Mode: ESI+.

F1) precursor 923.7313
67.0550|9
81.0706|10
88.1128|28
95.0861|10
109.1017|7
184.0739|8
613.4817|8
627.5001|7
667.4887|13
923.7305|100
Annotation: Fragments with one fitting formula: 109.1017 C8H13+, 95.0861 C7H11+, 88.1128 C5H14N+, 81.0706 C6H9+, 67.0550 C5H7+. Formula: undetermined. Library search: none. RT 11.2 min.

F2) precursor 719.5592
59.0612|8
81.0707|10 [C6H9+]
95.0862|9 [C7H11+]
109.1016|8 [C8H13+]
147.1171|11 [C11H15+]
161.1326|9 [C12H17+]
221.1150|25 [C11H18NaO3+]
369.3515|19
589.4596|13 [C38H62NaO3+ (C7H14O2 lost)]
719.5587|100 [precursor]
Annotation: Best ion formula, uncertain: C45H76NaO5+. This ion alone may not settle the call. RT 11.3 min.

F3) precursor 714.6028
81.0706|30 [C6H9+]
95.0861|33 [C7H11+]
109.1017|27 [C8H13+]
121.1016|16 [C9H13+]
135.1172|23 [C10H15+]
147.1170|36 [C11H15+]
149.1326|16 [C11H17+]
161.1327|32 [C12H17+]
369.3518|100 [C27H45+]
370.3557|20
Annotation: Best ion formula, uncertain: C45H80NO5+. This scan alone may not settle the call. RT 11.3 min.

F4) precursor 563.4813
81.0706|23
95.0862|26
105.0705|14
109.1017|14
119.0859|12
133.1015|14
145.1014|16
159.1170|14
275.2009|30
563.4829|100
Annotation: Candidate ion formulas, none certain: C39H63O2+ (100% of fragment height). Under C39H63O2+: assigned ions: 275.2009 C18H27O2+, 159.1170 C12H15+, 145.1014 C11H13+, 133.1015 C10H13+, 119.0859 C9H11+, 109.1017 C8H13+, 105.0705 C8H9+, 95.0862 C7H11+, 81.0706 C6H9+. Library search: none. RT 11.4 min.

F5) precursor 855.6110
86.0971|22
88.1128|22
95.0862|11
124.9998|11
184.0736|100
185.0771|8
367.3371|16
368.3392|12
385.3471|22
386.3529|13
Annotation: Fragments with one fitting formula: 95.0862 C7H11+, 88.1128 C5H14N+, 86.0971 C5H12N+. Formula: undetermined. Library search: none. RT 11.3 min.

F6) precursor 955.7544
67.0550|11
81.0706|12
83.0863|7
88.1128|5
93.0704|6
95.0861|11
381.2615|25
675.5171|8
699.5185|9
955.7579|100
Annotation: Fragments with one fitting formula: 95.0861 C7H11+, 93.0704 C7H9+, 88.1128 C5H14N+, 83.0863 C6H11+, 81.0706 C6H9+, 67.0550 C5H7+. Formula: undetermined. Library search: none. RT 11.4 min.

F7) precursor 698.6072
81.0706|17 [C6H9+]
95.0862|19 [C7H11+]
109.1018|19 [C8H13+]
133.1011|8 [C10H13+]
135.1171|15 [C10H15+]
147.1172|24 [C11H15+]
161.1327|21 [C12H17+]
175.1487|9 [C13H19+]
369.3521|100 [C27H45+]
370.3552|17
Annotation: C45H80NO4+; most likely C45H76O4 as [M+NH4]+. No structure assigned. RT 11.4 min.

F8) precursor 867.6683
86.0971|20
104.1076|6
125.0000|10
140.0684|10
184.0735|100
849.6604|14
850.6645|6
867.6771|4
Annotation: Losses from the precursor: H2O to 849.6604. Fragments with one fitting formula: 104.1076 C5H14NO+, 86.0971 C5H12N+. Formula: undetermined. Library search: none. RT 11.4 min.

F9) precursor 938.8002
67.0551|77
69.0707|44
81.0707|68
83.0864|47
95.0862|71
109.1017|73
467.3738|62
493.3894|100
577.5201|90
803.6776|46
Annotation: Fragments with one fitting formula: 109.1017 C8H13+, 95.0862 C7H11+, 83.0864 C6H11+, 81.0707 C6H9+, 69.0707 C5H9+, 67.0551 C5H7+. Formula: undetermined. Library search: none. RT 11.3 min.

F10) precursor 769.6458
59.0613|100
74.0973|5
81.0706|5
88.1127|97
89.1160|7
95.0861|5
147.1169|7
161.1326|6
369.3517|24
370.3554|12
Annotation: Fragments with one fitting formula: 161.1326 C12H17+, 147.1169 C11H15+, 95.0861 C7H11+, 88.1127 C5H14N+, 59.0613 C2H7N2+. Formula: undetermined. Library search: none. RT 11.3 min.

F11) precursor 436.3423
57.0708|7 [C4H9+]
71.0863|16 [C5H11+]
149.0236|100 [C8H5O3+]
150.0270|5
167.0341|17 [C8H7O4+]
279.1595|5 [C16H23O4+ (C10H23N lost)]
Annotation: C26H46NO4+; most likely C26H42O4 as [M+NH4]+. No structure assigned. Class: Benzene and substituted derivatives. RT 11.2 min.
Chance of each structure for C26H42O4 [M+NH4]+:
- Dinonyl phthalate, CCCCCCCCCOC(=O)c1ccccc1C(=O)OCCCCCCCCC 0.11
- Octyl decyl phthalate, CCCCCCCCCCOC(=O)c1ccccc1C(=O)OCCCCCCCC 0.05
- 1-O-heptyl 2-O-undecyl benzene-1,2-dicarboxylate, CCCCCCCCCCCOC(=O)c1ccccc1C(=O)OCCCCCCC 0.04
- bis(2-ethylheptyl) benzene-1,2-dicarboxylate, CCCCCC(CC)COC(=O)c1ccccc1C(=O)OCC(CC)CCCCC 0.03
- other 0.77

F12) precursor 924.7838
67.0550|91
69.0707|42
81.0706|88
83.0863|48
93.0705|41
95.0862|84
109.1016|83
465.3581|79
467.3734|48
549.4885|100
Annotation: Fragments with one fitting formula: 109.1016 C8H13+, 95.0862 C7H11+, 93.0705 C7H9+, 83.0863 C6H11+, 81.0706 C6H9+, 69.0707 C5H9+, 67.0550 C5H7+. Formula: undetermined. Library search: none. RT 11.4 min.

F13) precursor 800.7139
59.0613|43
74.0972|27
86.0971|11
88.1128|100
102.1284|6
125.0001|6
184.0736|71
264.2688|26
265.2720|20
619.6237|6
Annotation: Fragments with one fitting formula: 102.1284 C6H16N+, 88.1128 C5H14N+, 86.0971 C5H12N+, 74.0972 C4H12N+, 59.0613 C2H7N2+. Formula: undetermined. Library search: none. RT 11.2 min.

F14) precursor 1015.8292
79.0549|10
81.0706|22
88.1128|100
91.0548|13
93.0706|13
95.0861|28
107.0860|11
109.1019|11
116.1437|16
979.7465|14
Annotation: Fragments with one fitting formula: 116.1437 C7H18N+, 109.1019 C8H13+, 107.0860 C8H11+, 95.0861 C7H11+, 93.0706 C7H9+, 91.0548 C7H7+, 88.1128 C5H14N+, 81.0706 C6H9+, 79.0549 C6H7+. Formula: undetermined. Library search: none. RT 11.2 min.

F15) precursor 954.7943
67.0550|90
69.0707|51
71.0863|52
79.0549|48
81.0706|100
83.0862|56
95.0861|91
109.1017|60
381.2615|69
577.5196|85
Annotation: Fragments with one fitting formula: 109.1017 C8H13+, 95.0861 C7H11+, 83.0862 C6H11+, 81.0706 C6H9+, 79.0549 C6H7+, 71.0863 C5H11+, 69.0707 C5H9+, 67.0550 C5H7+. Formula: undetermined. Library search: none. RT 11.3 min.

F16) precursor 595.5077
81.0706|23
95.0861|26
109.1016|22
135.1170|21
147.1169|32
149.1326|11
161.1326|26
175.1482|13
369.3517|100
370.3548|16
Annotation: Candidate ion formulas, none certain: C40H67O3+ (95% of fragment height). The first would be C40H66O3 as [M+H]+. Under C40H67O3+: fragment formulas: 369.3517 C27H45+, 175.1482 C13H19+, 161.1326 C12H17+, 149.1326 C11H17+, 147.1169 C11H15+, 135.1170 C10H15+, 109.1016 C8H13+, 95.0861 C7H11+, 81.0706 C6H9+. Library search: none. RT 11.4 min.

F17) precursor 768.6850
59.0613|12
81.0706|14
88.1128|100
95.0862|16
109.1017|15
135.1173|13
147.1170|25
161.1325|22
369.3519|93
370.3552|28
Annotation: Fragments with one fitting formula: 161.1325 C12H17+, 147.1170 C11H15+, 135.1173 C10H15+, 109.1017 C8H13+, 95.0862 C7H11+, 88.1128 C5H14N+, 81.0706 C6H9+, 59.0613 C2H7N2+. Formula: undetermined. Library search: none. RT 11.4 min.

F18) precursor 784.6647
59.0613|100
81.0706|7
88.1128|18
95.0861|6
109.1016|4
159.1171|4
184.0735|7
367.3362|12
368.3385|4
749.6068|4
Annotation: Ion formula C46H90NO8+; adduct and structure open. This scan alone may not settle the call. Some main peaks are unassigned, so the spectrum may be mixed. RT 11.2 min.

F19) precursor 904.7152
86.0971|16 [C5H12N+]
88.1128|5 [C5H14N+]
95.0863|3
125.0002|10 [C2H6O4P+]
184.0736|100
185.0779|3
904.7171|15 [precursor]
Annotation: C54H99NO7P+; most likely C54H98NO7P as [M+H]+. No structure assigned. RT 11.2 min.

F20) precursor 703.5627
81.0706|4 [C6H9+]
88.1128|7
95.0862|5 [C7H11+]
109.1017|4 [C8H13+]
147.1171|4 [C11H15+]
161.1328|3 [C12H17+]
335.2195|72 [C18H32NaO4+]
336.2228|8
369.3519|7
703.5638|100 [precursor]
Annotation: C45H76NaO4+; most likely C45H76O4 as [M+Na]+. No structure assigned. RT 11.3 min.

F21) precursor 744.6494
81.0706|10 [C6H9+]
95.0862|14 [C7H11+]
109.1017|11 [C8H13+]
135.1171|11 [C10H15+]
147.1171|18 [C11H15+]
149.1327|7 [C11H17+]
161.1326|15 [C12H17+]
175.1483|7 [C13H19+]
369.3520|100 [C27H45+]
370.3556|22
Annotation: C47H86NO5+; most likely C47H82O5 as [M+NH4]+. No structure assigned. RT 11.4 min.

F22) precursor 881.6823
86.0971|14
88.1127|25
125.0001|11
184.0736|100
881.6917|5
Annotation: Fragments with one fitting formula: 88.1127 C5H14N+, 86.0971 C5H12N+. Formula: undetermined. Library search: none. RT 11.4 min.

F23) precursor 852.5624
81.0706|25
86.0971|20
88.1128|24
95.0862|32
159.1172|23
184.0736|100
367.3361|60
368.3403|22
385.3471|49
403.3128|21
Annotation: Fragments with one fitting formula: 159.1172 C12H15+, 95.0862 C7H11+, 88.1128 C5H14N+, 86.0971 C5H12N+, 81.0706 C6H9+. Formula: undetermined. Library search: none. RT 11.2 min.

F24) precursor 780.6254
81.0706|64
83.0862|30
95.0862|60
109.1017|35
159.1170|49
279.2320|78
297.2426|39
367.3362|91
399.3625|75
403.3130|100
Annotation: Fragments with one fitting formula: 159.1170 C12H15+, 109.1017 C8H13+, 95.0862 C7H11+, 83.0862 C6H11+, 81.0706 C6H9+. Formula: undetermined. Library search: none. RT 11.3 min.

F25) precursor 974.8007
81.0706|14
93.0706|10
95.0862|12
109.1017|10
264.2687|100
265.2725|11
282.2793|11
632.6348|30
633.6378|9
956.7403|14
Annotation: Fragments with one fitting formula: 109.1017 C8H13+, 95.0862 C7H11+, 93.0706 C7H9+, 81.0706 C6H9+. Formula: undetermined. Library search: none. RT 11.3 min.

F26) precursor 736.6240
59.0613|30
81.0706|19 [C6H9+]
95.0862|17 [C7H11+]
109.1017|15 [C8H13+]
135.1172|17 [C10H15+]
147.1170|23 [C11H15+]
161.1326|19 [C12H17+]
367.2461|16
369.3520|100 [C27H45+]
370.3553|18
Annotation: C48H82NO4+; most likely C48H78O4 as [M+NH4]+. No structure assigned. RT 11.3 min.

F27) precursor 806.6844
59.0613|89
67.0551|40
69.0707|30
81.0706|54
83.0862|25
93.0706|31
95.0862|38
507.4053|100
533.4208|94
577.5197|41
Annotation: Fragments with one fitting formula: 95.0862 C7H11+, 93.0706 C7H9+, 83.0862 C6H11+, 81.0706 C6H9+, 69.0707 C5H9+, 67.0551 C5H7+, 59.0613 C2H7N2+. Formula: undetermined. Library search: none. RT 11.4 min.

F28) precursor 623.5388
81.0706|21 [C6H9+]
95.0861|23 [C7H11+]
109.1016|21 [C8H13+]
135.1171|19 [C10H15+]
147.1170|30 [C11H15+]
149.1326|13 [C11H17+]
161.1326|26 [C12H17+]
175.1483|12 [C13H19+]
369.3518|100 [C27H45+]
370.3554|14
Annotation: Tentatively the lipid CE 15:2;O (C42H70O3, [M+H]+). RT 11.4 min.

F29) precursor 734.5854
81.0706|18 [C6H9+]
95.0861|19 [C7H11+]
109.1017|18 [C8H13+]
121.1016|9 [C9H13+]
135.1171|18 [C10H15+]
147.1170|30 [C11H15+]
161.1326|24 [C12H17+]
175.1482|11 [C13H19+]
369.3518|100
370.3552|17
Annotation: Best ion formula, uncertain: C42H81NNaO7+. This ion alone may not settle the call. RT 11.4 min.

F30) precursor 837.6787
59.0613|5 [C2H7N2+]
71.0738|9
86.0971|60 [C5H12N+]
88.1127|7 [C5H14N+]
146.9819|54 [C2H5NaO4P+]
654.6162|73
655.6199|25
778.6088|38 [C44H86NNaO6P+ (C3H9N lost)]
779.6119|13
837.6824|100 [precursor]
Annotation: C47H95N2NaO6P+; most likely C47H95N2O6P as [M+Na]+. No structure assigned. This scan alone may not settle the call. RT 11.3 min.

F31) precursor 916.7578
67.0550|42 [C5H7+]
79.0550|36 [C6H7+]
81.0706|57 [C6H9+]
93.0705|41 [C7H9+]
95.0861|48 [C7H11+]
107.0861|31 [C8H11+]
277.2165|100 [C18H29O2+]
573.4901|35 [C37H65O4+]
589.4843|47 [C37H65O5+]
611.4683|49
Annotation: Best ion formula, uncertain: C56H102NO8+. RT 11.4 min.

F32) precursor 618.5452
81.0706|11 [C6H9+]
95.0861|15 [C7H11+]
109.1017|14 [C8H13+]
135.1171|13 [C10H15+]
147.1170|21 [C11H15+]
161.1327|17 [C12H17+]
175.1483|8 [C13H19+]
369.3520|100 [C27H45+]
370.3551|16
554.4938|16 [C37H64NO2+ (C2H8O2 lost)]
Annotation: Best ion formula, uncertain: C39H72NO4+. RT 11.3 min.

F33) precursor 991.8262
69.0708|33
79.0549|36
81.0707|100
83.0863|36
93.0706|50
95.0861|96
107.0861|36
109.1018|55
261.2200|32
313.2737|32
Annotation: Fragments with one fitting formula: 109.1018 C8H13+, 107.0861 C8H11+, 95.0861 C7H11+, 93.0706 C7H9+, 83.0863 C6H11+, 81.0707 C6H9+, 79.0549 C6H7+, 69.0708 C5H9+. Formula: undetermined. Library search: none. RT 11.4 min.

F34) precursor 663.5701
81.0706|47 [C6H9+]
83.0863|17 [C6H11+]
95.0862|46 [C7H11+]
109.1017|33 [C8H13+]
121.1015|18 [C9H13+]
135.1171|27 [C10H15+]
147.1170|37 [C11H15+]
161.1326|31 [C12H17+]
369.3520|100 [C27H45+]
663.5698|28 [precursor]
Annotation: C45H75O3+; most likely C45H74O3 as [M+H]+. No structure assigned. RT 11.3 min.

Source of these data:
Source: Homo sapiens
Preparation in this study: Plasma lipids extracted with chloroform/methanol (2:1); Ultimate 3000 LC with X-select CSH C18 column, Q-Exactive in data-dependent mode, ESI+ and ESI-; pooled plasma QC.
Extract: chloroform/methanol (2:1)
Material: plasma
Title: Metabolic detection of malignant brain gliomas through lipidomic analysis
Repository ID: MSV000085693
